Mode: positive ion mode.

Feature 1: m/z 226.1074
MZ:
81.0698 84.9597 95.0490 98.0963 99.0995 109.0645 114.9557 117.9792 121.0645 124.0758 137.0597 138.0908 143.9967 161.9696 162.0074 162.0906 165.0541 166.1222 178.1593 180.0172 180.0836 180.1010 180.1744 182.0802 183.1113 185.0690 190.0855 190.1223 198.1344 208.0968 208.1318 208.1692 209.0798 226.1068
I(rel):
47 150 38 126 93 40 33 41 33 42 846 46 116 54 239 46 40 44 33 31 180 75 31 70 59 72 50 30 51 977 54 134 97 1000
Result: Composition C11H16NO4+; not identified further. This scan alone may not settle the call. Confidence 0.95. RT 189 s.
Assigned peaks: 81.0698 C6H9+; 98.0963 C6H12N+; 109.0645 C7H9O+; 124.0758 C7H10NO+; 137.0597 C8H9O2+; 138.0908 C8H12NO+; 162.0906 C10H12NO+; 165.0541 C9H9O3+; 180.1010 C10H14NO2+; 190.0855 C11H12NO2+; 208.0968 C11H14NO3+; 226.1068 C11H16NO4+ precursor

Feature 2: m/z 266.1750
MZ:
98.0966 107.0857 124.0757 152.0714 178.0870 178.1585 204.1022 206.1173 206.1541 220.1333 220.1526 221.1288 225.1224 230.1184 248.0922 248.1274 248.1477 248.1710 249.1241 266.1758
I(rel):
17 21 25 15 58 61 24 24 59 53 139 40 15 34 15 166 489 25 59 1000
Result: Tentative composition C15H24NO3+. RT 188 s.

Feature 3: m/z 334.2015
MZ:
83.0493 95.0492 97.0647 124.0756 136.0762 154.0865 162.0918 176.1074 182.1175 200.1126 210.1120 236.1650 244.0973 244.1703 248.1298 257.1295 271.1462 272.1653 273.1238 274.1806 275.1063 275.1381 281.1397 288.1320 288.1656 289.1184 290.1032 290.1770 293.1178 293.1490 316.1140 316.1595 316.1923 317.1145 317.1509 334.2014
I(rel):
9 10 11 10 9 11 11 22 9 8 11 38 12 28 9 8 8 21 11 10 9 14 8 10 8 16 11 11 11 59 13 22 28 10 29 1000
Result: Tentative composition C19H28NO4+. RT 203 s.

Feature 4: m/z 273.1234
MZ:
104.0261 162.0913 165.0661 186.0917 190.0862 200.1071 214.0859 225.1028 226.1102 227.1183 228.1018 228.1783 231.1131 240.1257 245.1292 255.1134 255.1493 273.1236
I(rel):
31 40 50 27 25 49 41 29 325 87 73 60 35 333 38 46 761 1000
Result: Composition C15H17N2O3+; not identified further. RT 199 s.

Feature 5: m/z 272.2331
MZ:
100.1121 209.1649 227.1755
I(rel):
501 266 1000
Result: Neutral losses: C2H7N to 227.1755. Formula candidates: C14H30N3O2+ (score 0.83, explains 90%). Top candidate: [M+H]+ of C14H29N3O2. Under C14H30N3O2+: assigned ions: 227.1755 C12H23N2O2+, 209.1649 C12H21N2O+, 100.1121 C6H14N+. RT 186 s.

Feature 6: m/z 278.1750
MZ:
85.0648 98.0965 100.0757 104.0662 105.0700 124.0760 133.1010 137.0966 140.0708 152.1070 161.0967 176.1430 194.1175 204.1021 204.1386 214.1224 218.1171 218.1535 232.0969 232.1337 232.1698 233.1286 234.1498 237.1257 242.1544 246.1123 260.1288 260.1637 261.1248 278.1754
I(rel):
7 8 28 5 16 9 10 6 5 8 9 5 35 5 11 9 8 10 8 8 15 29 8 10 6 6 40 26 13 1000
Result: Composition C16H24NO3+; not identified further. Confidence 1.00. RT 201 s.
Assigned peaks: 85.0648 C5H9O+; 98.0965 C6H12N+; 100.0757 C5H10NO+; 105.0700 C8H9+; 124.0760 C7H10NO+; 133.1010 C10H13+; 137.0966 C9H13O+; 140.0708 C7H10NO2+; 152.1070 C9H14NO+; 161.0967 C11H13O+; 176.1430 C12H18N+; 194.1175 C11H16NO2+; 204.1021 C12H14NO2+; 204.1386 C13H18NO+; 214.1224 C14H16NO+; 218.1171 C13H16NO2+; 218.1535 C14H20NO+; 232.1337 C14H18NO2+; 232.1698 C15H22NO+; 234.1498 C14H20NO2+; 242.1544 C16H20NO+; 260.1637 C16H22NO2+; 278.1754 C16H24NO3+ precursor

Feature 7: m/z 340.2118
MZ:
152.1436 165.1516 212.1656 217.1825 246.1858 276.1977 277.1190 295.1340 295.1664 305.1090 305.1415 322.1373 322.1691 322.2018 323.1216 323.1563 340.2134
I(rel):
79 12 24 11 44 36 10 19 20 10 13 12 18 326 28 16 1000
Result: C18H30NO5+; most likely C18H29NO5 as [M+H]+. No structure assigned. Confidence 0.71. RT 188 s.
Assigned peaks: 152.1436 C10H18N+; 246.1858 C16H24NO+; 322.2018 C18H28NO4+; 340.2134 C18H30NO5+ precursor

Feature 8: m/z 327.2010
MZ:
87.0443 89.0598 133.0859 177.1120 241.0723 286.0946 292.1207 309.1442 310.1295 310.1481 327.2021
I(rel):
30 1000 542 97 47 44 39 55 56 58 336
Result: [M+H]+ of C14H30O8; a weak lead is heptaethylene glycol, OCCOCCOCCOCCOCCOCCOCCO or something close to it. Confidence 0.68. RT 199 s.
Assigned peaks: 89.0598 C4H9O2+; 133.0859 C6H13O3+; 177.1120 C8H17O4+; 327.2021 C14H31O8+ precursor
Structure candidates for C14H30O8 [M+H]+, most likely first: heptaethylene glycol, OCCOCCOCCOCCOCCOCCOCCO: 0.13; none of these: 0.87

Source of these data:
Source given for the study: environmental samples
Instrument: Q Exactive
Preparation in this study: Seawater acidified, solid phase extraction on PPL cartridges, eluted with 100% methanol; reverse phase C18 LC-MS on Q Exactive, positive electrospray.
Extract: solid phase extraction (PPL), methanol
Material: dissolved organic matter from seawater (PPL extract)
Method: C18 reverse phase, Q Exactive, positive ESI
Project: Lab ETNP 2017 and 2018
